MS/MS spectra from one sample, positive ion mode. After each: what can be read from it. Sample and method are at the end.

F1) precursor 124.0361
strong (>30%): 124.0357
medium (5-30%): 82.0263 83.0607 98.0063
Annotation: Ion formula probably C4H7NNaO2+. This scan alone may not settle the call. It comes off at 474 s.

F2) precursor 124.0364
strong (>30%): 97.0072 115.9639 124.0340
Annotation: Ion formula probably C4H7NNaO2+. This scan alone may not settle the call. It comes off at 467 s.

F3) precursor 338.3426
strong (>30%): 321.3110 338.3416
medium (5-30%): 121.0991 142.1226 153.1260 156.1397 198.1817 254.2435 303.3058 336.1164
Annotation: Ion formula C22H44NO+; adduct and structure open. It comes off at 470 s.

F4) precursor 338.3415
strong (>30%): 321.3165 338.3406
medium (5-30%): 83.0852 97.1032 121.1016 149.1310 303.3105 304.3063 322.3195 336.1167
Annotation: Probably FA 22:1 amide, C22H43NO, as [M+H]+. It comes off at 470 s.

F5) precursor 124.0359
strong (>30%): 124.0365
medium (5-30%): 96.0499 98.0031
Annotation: Ion formula probably C4H7NNaO2+. This scan alone may not settle the call. It comes off at 472 s.

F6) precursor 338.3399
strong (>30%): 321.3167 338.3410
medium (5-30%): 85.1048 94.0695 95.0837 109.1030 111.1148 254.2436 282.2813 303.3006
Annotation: Probably FA 22:1 amide, C22H43NO, as [M+H]+. It comes off at 469 s.

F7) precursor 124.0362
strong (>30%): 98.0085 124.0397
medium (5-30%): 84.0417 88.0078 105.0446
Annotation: Ion formula probably C4H7NNaO2+. This scan alone may not settle the call. It comes off at 478 s.

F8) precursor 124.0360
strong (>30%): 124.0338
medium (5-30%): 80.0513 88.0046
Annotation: Ion formula probably C4H7NNaO2+. This scan alone may not settle the call. It comes off at 465 s.
